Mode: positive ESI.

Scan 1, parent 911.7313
	[911.729,100.0] = precursor
	[894.725,26.6] = C55H99NaO7+•
	[893.720,35.1] = C55H98NaO7+ (loss of H2O)
	[810.634,20.4] = C49H87NaO7+•
	[809.622,31.2]
	[769.601,17.6]
	[758.597,19.2]
	[757.594,34.4] = C45H82NaO7+
	[740.590,31.0] = C45H81NaO6+•
	[739.585,36.7] = C45H80NaO6+
	[670.509,16.3]
	[669.505,26.1] = C40H70NaO6+
	[657.503,16.8]
	[656.500,28.1] = C39H69NaO6+•
	[597.487,21.3]
	[487.376,37.7] = C29H52NaO4+
	[475.311,16.8]
	[459.343,31.1] = C27H48NaO4+
	[447.280,18.2]
	[181.050,21.1] = C9H9O4+
	[95.086,20.8] = C7H11+
	[81.070,24.4] = C6H9+
Call: Tentative composition C55H100NaO8+. It comes off at 7.3 min.

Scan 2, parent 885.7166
	[868.709,59.1]
	[867.703,68.6] = C53H96NaO7+ (loss of H2O)
	[784.607,34.6]
	[783.609,62.1] = C47H84NaO7+
	[743.584,35.2] = C44H80NaO7+
	[732.578,29.2]
	[731.576,34.3]
	[714.576,56.6] = C43H79NaO6+•
	[713.568,77.8] = C43H78NaO6+
	[643.488,55.6]
	[630.481,51.3] = C37H67NaO6+•
	[571.469,48.1] = C35H64NaO4+
	[505.349,41.3] = C28H50NaO6+
	[487.383,30.7]
	[462.371,26.5] = C29H50O4+•
	[461.359,100.0] = C27H50NaO4+
	[459.343,66.1] = C27H48NaO4+
	[449.287,53.6] = C24H42NaO6+
	[377.266,37.9] = C21H38NaO4+
	[253.072,38.5]
	[181.050,63.6] = C9H9O4+
	[95.086,36.4] = C7H11+
Call: Tentative composition C53H98NaO8+. It comes off at 7.3 min.

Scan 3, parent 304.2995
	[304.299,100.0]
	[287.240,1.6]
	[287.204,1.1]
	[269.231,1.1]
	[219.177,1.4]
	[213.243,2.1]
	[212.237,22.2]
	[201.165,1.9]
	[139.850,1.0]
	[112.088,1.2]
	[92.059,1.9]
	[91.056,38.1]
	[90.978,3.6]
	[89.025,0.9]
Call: Composition C21H38N+; not identified further. A better scan would help confirm this. It comes off at 7.3 min.

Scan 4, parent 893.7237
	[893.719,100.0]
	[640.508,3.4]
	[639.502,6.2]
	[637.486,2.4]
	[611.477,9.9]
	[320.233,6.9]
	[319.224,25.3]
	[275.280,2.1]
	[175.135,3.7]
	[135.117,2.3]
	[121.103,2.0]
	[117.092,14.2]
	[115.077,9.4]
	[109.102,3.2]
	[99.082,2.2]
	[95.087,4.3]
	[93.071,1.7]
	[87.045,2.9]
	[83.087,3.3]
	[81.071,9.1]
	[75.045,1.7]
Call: By mass alone: 135.117 C10H15+, 117.092 C6H13O2+. It comes off at 7.3 min.

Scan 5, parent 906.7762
	[617.513,17.8] = C39H69O5+
	[602.523,26.3]
	[601.519,54.2] = C39H69O4+
	[589.480,19.8]
	[576.506,34.7]
	[575.503,92.4] = C37H67O4+
	[574.490,33.0]
	[573.488,74.4] = C37H65O4+
	[263.238,18.4] = C18H31O+
	[149.132,16.5] = C11H17+
	[135.119,38.9]
	[123.117,28.6] = C9H15+
	[121.103,44.3]
	[109.101,57.9] = C8H13+
	[107.086,32.1] = C8H11+
	[97.102,30.9] = C7H13+
	[95.086,100.0] = C7H11+
	[93.071,39.3]
	[91.056,14.1]
	[83.086,41.3] = C6H11+
	[81.070,95.2] = C6H9+
	[79.055,24.5] = C6H7+
Call: Tentative composition C55H104NO8+. (p = 0.54). It comes off at 7.3 min.

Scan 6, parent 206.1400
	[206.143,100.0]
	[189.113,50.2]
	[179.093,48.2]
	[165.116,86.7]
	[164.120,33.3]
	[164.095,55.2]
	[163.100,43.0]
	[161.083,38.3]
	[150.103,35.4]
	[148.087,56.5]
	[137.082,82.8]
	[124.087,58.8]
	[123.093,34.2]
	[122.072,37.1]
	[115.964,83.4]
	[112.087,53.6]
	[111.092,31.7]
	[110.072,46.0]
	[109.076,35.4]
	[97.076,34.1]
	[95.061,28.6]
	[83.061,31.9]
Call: Precursor loses NH3 to 189.113, C2H7N to 161.083. By mass alone: 161.083 C8H9N4+, 150.103 C8H12N3+, 148.087 C8H10N3+, 137.082 C6H9N4+, 124.087 C6H10N3+, 122.072 C6H8N3+, 111.092 C6H11N2+, 109.076 C6H9N2+, 97.076 C5H9N2+, 95.061 C5H7N2+, 83.061 C4H7N2+. It comes off at 7.3 min.

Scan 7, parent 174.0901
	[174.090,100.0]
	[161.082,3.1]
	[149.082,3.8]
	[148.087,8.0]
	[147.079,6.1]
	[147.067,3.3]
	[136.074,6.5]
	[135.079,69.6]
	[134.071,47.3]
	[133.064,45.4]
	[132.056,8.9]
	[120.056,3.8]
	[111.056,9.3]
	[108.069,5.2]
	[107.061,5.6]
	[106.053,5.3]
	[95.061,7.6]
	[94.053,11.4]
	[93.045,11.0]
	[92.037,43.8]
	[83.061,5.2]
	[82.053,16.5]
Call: By mass alone: 134.071 C7H8N3+, 132.056 C7H6N3+, 120.056 C6H6N3+, 107.061 C6H7N2+. It comes off at 7.3 min.

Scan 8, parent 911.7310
	[911.729,100.0] = precursor
	[894.723,24.9]
	[893.717,32.1] = C55H98NaO7+ (loss of H2O)
	[810.629,26.0]
	[809.627,39.5] = C49H86NaO7+
	[769.597,18.1] = C46H82NaO7+
	[768.622,17.5] = C47H85NaO6+•
	[758.599,17.5]
	[757.595,26.4] = C45H82NaO7+
	[740.590,36.8]
	[739.584,39.9] = C45H80NaO6+
	[669.507,24.5] = C40H70NaO6+
	[656.497,28.7] = C39H69NaO6+•
	[597.484,24.4] = C37H66NaO4+
	[531.364,17.2] = C30H52NaO6+
	[487.376,39.3] = C29H52NaO4+
	[475.303,20.1] = C26H44NaO6+
	[459.343,32.9] = C27H48NaO4+
	[181.047,21.9] = C7H10NaO4+
	[109.101,17.9] = C8H13+
	[95.086,20.2] = C7H11+
	[81.070,20.3] = C6H9+
Call: Tentative composition C55H100NaO8+. It comes off at 7.4 min.

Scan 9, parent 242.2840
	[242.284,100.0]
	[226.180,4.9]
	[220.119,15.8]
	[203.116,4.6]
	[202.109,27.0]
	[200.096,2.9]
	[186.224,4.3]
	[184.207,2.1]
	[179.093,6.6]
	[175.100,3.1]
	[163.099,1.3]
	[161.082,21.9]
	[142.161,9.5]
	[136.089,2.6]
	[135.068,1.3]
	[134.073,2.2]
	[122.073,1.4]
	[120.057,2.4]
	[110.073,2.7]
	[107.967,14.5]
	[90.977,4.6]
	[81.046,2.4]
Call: Tentative composition C16H36N+. It comes off at 7.4 min.

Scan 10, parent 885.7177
	[868.704,53.5]
	[867.702,58.2] = C53H96NaO7+ (loss of H2O)
	[784.612,58.2]
	[783.611,100.0] = C47H84NaO7+
	[742.618,25.6]
	[741.599,34.6] = C45H82NaO6+
	[714.575,31.6] = C43H79NaO6+•
	[713.567,54.5] = C43H78NaO6+
	[630.484,34.4] = C37H67NaO6+•
	[629.488,27.7]
	[571.471,38.2]
	[533.390,27.3]
	[505.358,27.0]
	[487.378,35.8]
	[462.363,30.7]
	[461.359,90.7] = C27H50NaO4+
	[459.343,52.3] = C27H48NaO4+
	[449.286,42.5]
	[377.273,29.9]
	[253.072,35.6] = C12H13O6+
	[181.050,62.5] = C9H9O4+
	[95.086,33.7] = C7H11+
Call: Tentative composition C53H98NaO8+. It comes off at 7.4 min.

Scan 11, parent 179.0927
	[179.093,21.6] = precursor
	[163.097,8.0]
	[162.102,13.0]
	[161.082,9.5] = C8H9N4+ (loss of H2O)
	[139.098,16.0]
	[139.061,7.8] = C5H7N4O+ (loss of C3H4)
	[138.102,29.5]
	[138.066,7.3] = C6H8N3O+ (loss of C2H3N)
	[137.106,10.2]
	[137.082,100.0] = C6H9N4+ (loss of C2H2O)
	[136.087,28.4] = C7H10N3+ (loss of HNCO)
	[122.071,12.9] = C6H8N3+ (loss of C2H3NO)
	[121.076,8.1] = C7H9N2+ (loss of CH2N2O)
	[116.972,16.4]
	[112.087,19.6] = C5H10N3+ (loss of C3HNO)
	[111.092,13.0] = C6H11N2+ (loss of C2N2O)
	[110.072,25.5] = C5H8N3+ (loss of C3H3NO)
	[109.076,8.0] = C6H9N2+ (loss of C2H2N2O)
	[98.072,7.2] = C4H8N3+ (loss of C4H3NO)
	[97.076,18.4] = C5H9N2+ (loss of C3H2N2O)
	[96.056,9.6] = C4H6N3+ (loss of C4H5NO)
	[95.061,25.8] = C5H7N2+ (loss of C3H4N2O)
Call: Ion C8H11N4O+, likely [M+H]+ of C8H10N4O; structure open. (p = 0.82). It comes off at 7.4 min.

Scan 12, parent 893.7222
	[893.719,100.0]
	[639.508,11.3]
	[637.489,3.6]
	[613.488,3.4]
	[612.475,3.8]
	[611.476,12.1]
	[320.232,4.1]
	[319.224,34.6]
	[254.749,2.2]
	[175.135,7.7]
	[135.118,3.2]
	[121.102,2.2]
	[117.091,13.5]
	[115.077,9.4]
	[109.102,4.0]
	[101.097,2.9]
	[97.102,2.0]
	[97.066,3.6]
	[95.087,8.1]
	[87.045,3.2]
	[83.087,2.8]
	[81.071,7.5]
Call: By mass alone: 117.091 C6H13O2+. It comes off at 7.4 min.

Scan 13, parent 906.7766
	[617.516,17.4] = C39H69O5+
	[602.523,22.4]
	[601.518,51.6] = C39H69O4+
	[589.478,16.4]
	[576.506,40.1]
	[575.503,71.7] = C37H67O4+
	[574.489,22.1]
	[573.487,67.5] = C37H65O4+
	[263.236,15.1] = C18H31O+
	[149.133,18.9] = C11H17+
	[135.119,34.5]
	[123.118,29.0]
	[121.101,50.5] = C9H13+
	[111.117,16.4] = C8H15+
	[109.101,60.5] = C8H13+
	[107.087,30.3]
	[97.102,30.0] = C7H13+
	[95.086,100.0] = C7H11+
	[93.070,37.3] = C7H9+
	[83.087,39.8]
	[81.070,94.6] = C6H9+
	[79.056,23.8]
Call: Tentative composition C55H104NO8+. (p = 0.54). It comes off at 7.4 min.

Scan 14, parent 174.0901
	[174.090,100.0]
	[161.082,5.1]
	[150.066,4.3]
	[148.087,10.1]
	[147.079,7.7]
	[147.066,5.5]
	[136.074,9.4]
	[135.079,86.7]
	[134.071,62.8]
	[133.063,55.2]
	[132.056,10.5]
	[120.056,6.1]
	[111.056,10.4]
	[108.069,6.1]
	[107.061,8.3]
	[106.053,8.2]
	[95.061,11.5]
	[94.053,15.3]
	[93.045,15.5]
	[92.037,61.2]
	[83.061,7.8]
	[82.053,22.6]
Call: By mass alone: 147.066 C7H7N4+, 134.071 C7H8N3+, 132.056 C7H6N3+, 120.056 C6H6N3+, 107.061 C6H7N2+. It comes off at 7.4 min.

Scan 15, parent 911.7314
	[911.731,100.0] = precursor
	[894.723,23.4]
	[893.720,29.8] = C55H98NaO7+ (loss of H2O)
	[810.628,31.7]
	[809.625,48.4] = C49H86NaO7+
	[769.604,16.5]
	[768.622,16.8] = C47H85NaO6+•
	[758.596,17.0]
	[757.595,29.5] = C45H82NaO7+
	[740.588,33.4]
	[739.582,34.5] = C45H80NaO6+
	[669.507,22.9] = C40H70NaO6+
	[657.503,18.0]
	[656.497,25.3] = C39H69NaO6+•
	[597.486,21.5]
	[531.365,17.0] = C30H52NaO6+
	[487.377,33.1]
	[459.344,26.2] = C27H48NaO4+
	[447.280,17.9]
	[181.050,20.4] = C9H9O4+
	[95.086,19.3] = C7H11+
	[81.071,23.1] = C6H9+
Call: Tentative composition C55H100NaO8+. It comes off at 7.5 min.

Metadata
Listed for the study as a whole: Homo sapiens, environmental samples
Mass spectrometer: Orbitrap (Q-Exactive)
Preparation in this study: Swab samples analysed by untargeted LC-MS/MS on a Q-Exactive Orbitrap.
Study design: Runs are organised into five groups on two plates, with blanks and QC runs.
Run details: material: swab
